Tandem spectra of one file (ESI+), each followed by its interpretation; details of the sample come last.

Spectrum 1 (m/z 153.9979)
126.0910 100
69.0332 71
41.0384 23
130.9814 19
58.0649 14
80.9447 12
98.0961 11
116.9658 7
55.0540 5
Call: Likely inorganic or metal-containing ion. This scan alone may not settle the call. The spectrum may be mixed. Observed at 6.0 min. Collision energy 35.

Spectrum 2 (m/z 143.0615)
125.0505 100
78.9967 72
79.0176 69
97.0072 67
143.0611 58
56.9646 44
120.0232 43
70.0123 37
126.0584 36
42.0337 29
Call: Mass differences fit H2O to 125.0505. Observed at 6.1 min. Collision energy 35.

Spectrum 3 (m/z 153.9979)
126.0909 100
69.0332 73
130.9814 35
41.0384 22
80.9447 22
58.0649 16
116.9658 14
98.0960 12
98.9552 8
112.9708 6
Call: Likely inorganic or metal-containing ion. This scan alone may not settle the call. The spectrum may be mixed. Observed at 6.1 min. Collision energy 35.

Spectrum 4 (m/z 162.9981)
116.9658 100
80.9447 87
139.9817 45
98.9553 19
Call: Likely inorganic or metal-containing ion. Observed at 6.1 min. Collision energy 35.

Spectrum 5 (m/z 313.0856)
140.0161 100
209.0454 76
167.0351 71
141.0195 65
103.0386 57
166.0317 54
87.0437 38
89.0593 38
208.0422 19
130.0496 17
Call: Tentatively Acetaminophen mercapturate, CC(=O)Nc1ccc(O)c(SCC(NC(C)=O)C(=O)O)c1 (C13H16N2O5S, [M+H]+). Observed at 6.1 min. Collision energy 35.
Chance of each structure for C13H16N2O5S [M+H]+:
- Acetaminophen mercapturate, CC(=O)Nc1ccc(O)c(SCC(NC(C)=O)C(=O)O)c1 57%
- none of these 43%
Annotated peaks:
- m/z 208.0422 C10H10NO2S+
- m/z 166.0317 C8H8NOS+
- m/z 140.0161 C6H6NOS+
- m/z 130.0496 C5H8NO3+
- m/z 103.0386 C4H7O3+
- m/z 89.0593 C4H9O2+
- m/z 87.0437 C4H7O2+

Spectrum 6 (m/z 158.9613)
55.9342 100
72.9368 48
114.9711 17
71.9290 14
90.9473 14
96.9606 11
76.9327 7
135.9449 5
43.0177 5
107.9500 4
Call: Likely inorganic or metal-containing ion. Observed at 6.1 min. Collision energy 35.

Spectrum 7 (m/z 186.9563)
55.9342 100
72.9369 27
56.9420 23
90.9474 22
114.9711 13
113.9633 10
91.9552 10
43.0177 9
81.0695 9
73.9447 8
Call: Likely inorganic or metal-containing ion. Observed at 6.1 min. Collision energy 35.

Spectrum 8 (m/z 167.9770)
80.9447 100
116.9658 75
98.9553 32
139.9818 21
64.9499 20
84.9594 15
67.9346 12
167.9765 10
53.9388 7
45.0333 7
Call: Likely inorganic or metal-containing ion. Observed at 6.1 min. Collision energy 35.

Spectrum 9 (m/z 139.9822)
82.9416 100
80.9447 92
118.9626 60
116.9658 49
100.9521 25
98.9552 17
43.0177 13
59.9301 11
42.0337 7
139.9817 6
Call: Likely inorganic or metal-containing ion. Observed at 6.1 min. Collision energy 35.

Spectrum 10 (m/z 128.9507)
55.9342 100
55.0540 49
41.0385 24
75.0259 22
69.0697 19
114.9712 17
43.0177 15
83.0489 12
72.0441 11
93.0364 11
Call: No confident match or formula. Observed at 6.1 min. Collision energy 35.

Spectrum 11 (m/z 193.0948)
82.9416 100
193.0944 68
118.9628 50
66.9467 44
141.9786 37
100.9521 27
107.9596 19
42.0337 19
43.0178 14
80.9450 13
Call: The ion is C8H14N2NaO2+. This ion alone may not settle the call. Some main peaks are unassigned, so the spectrum may be mixed. Observed at 6.0 min. Collision energy 35.

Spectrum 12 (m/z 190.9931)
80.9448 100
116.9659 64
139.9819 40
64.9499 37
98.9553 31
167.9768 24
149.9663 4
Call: Likely inorganic or metal-containing ion. Observed at 6.2 min. Collision energy 35.

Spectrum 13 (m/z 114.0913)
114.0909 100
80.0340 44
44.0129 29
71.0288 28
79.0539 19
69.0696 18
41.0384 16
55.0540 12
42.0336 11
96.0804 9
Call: The ion is C6H12NO+. Likely class: Lactams. Observed at 6.2 min. Collision energy 35.
Annotated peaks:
- m/z 114.0909 precursor
- m/z 96.0804 C6H10N+ (loss of H2O)
- m/z 79.0539 C6H7+ (loss of H2O + NH3)
- m/z 69.0696 C5H9+ (loss of CH3NO)
- m/z 55.0540 C4H7+ (loss of C2H5NO)
- m/z 44.0129 CH2NO+ (loss of C5H10)
- m/z 42.0336 C2H4N+ (loss of C4H8O)
- m/z 41.0384 C3H5+ (loss of C3H7NO)

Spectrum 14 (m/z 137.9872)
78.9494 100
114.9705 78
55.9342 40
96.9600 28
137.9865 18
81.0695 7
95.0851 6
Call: Not annotated. Observed at 6.0 min. Collision energy 35.

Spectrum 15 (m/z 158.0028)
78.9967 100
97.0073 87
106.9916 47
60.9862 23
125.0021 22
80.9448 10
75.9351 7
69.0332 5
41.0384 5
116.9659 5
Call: No annotation. Observed at 6.1 min. Collision energy 35.

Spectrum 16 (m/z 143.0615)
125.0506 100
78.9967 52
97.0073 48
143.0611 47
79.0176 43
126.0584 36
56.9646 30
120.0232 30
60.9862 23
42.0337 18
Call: Mass differences fit H2O to 125.0506. Observed at 6.1 min. Collision energy 35.

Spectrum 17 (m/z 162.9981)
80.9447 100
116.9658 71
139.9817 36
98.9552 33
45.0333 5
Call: Likely inorganic or metal-containing ion. Observed at 6.1 min. Collision energy 35.

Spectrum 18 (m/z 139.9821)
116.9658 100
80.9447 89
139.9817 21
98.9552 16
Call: Likely inorganic or metal-containing ion. Observed at 6.2 min. Collision energy 35.

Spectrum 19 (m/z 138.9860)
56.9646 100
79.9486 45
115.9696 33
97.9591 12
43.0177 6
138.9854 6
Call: Likely inorganic or metal-containing ion. Observed at 6.1 min. Collision energy 35.

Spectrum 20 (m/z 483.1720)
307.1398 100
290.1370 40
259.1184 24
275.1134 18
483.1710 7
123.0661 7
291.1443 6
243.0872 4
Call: Formula candidates: C20H27N4O10+ 0.48. Mass differences fit C6H8O6 to 307.1398. Fragments with one fitting formula: 123.0661 C5H7N4+. Observed at 6.1 min. Collision energy 35.

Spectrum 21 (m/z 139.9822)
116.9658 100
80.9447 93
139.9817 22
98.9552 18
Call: Likely inorganic or metal-containing ion. Observed at 6.1 min. Collision energy 35.

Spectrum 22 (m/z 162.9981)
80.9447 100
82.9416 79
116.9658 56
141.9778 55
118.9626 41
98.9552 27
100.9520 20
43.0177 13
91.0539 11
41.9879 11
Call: Likely inorganic or metal-containing ion. Observed at 6.1 min. Collision energy 35.

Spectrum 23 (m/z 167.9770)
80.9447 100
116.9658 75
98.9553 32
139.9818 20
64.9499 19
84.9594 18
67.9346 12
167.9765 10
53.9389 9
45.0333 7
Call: Likely inorganic or metal-containing ion. Observed at 6.1 min. Collision energy 35.

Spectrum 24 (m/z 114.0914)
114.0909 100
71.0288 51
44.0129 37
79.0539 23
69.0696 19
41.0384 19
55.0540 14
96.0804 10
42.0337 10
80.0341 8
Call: The ion is C6H12NO+. Likely class: Lactams. The spectrum may be mixed. Observed at 6.1 min. Collision energy 35.
Annotated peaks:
- m/z 114.0909 precursor
- m/z 96.0804 C6H10N+ (loss of H2O)
- m/z 79.0539 C6H7+ (loss of H2O + NH3)
- m/z 69.0696 C5H9+ (loss of CH3NO)
- m/z 55.0540 C4H7+ (loss of C2H5NO)
- m/z 44.0129 CH2NO+ (loss of C5H10)
- m/z 42.0337 C2H4N+ (loss of C4H8O)
- m/z 41.0384 C3H5+ (loss of C3H7NO)

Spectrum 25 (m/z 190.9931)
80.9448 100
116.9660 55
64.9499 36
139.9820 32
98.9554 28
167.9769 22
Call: Likely inorganic or metal-containing ion. Observed at 6.1 min. Collision energy 35.

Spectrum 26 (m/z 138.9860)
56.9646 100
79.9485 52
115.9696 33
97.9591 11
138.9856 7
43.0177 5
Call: Likely inorganic or metal-containing ion. Observed at 6.1 min. Collision energy 35.

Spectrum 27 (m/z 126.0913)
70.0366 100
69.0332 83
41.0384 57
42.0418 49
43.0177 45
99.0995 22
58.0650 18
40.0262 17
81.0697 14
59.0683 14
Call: The ion is C7H12NO+. Possibly formed in the source. Observed at 6.1 min. Collision energy 35.
Annotated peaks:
- m/z 81.0697 C6H9+ (loss of CH3NO)
- m/z 69.0332 C4H5O+ (loss of C3H7N)
- m/z 58.0650 C3H8N+ (loss of C4H4O)
- m/z 43.0177 C2H3O+ (loss of C5H9N)
- m/z 41.0384 C3H5+ (loss of C4H7NO)

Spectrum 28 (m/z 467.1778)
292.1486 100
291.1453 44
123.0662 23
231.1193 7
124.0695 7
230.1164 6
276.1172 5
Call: C20H27N4O9+; most likely C20H26N4O9 as [M+H]+. No structure assigned. Likely class: Organooxygen compounds. This scan alone may not settle the call. Observed at 6.0 min. Collision energy 35.
Annotated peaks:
- m/z 292.1486 C11H22N3O6+
- m/z 291.1453 C16H21NO4+•
- m/z 230.1164 C14H16NO2+
- m/z 123.0662 C5H7N4+

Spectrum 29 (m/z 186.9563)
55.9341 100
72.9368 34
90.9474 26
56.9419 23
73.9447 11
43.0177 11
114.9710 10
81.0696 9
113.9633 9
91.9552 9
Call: Likely inorganic or metal-containing ion. Observed at 6.2 min. Collision energy 35.

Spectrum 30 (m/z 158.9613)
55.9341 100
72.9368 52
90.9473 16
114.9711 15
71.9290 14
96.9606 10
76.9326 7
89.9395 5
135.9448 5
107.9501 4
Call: Likely inorganic or metal-containing ion. Observed at 6.2 min. Collision energy 35.

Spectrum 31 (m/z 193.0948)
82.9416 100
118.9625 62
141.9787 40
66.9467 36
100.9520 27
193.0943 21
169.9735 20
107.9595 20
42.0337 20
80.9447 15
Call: The ion is C8H14N2NaO2+. This ion alone may not settle the call. Some main peaks are unassigned, so the spectrum may be mixed. Observed at 6.1 min. Collision energy 35.

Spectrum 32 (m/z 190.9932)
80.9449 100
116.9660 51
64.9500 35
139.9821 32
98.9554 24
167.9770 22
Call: Likely inorganic or metal-containing ion. Observed at 6.1 min. Collision energy 35.

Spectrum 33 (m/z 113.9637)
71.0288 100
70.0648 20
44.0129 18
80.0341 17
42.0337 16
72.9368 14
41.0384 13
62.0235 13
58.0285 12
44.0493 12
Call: No confident match or formula. Observed at 6.1 min. Collision energy 35.

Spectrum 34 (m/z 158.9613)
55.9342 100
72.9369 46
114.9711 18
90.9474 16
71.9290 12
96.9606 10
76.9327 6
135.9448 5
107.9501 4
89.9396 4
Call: Likely inorganic or metal-containing ion. Observed at 6.1 min. Collision energy 35.

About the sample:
Organism or sample type: Homo sapiens
MS platform: Thermo Orbitrap Fusion Lumos Tribrid
Time: day 28 after CAR T infusion
Treatment: CD19 CAR T cell therapy
Method: reversed-phase positive
Clinical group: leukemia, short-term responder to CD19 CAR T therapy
Material: bone marrow serum
Sample metadata: outcome: Short term responders
Title: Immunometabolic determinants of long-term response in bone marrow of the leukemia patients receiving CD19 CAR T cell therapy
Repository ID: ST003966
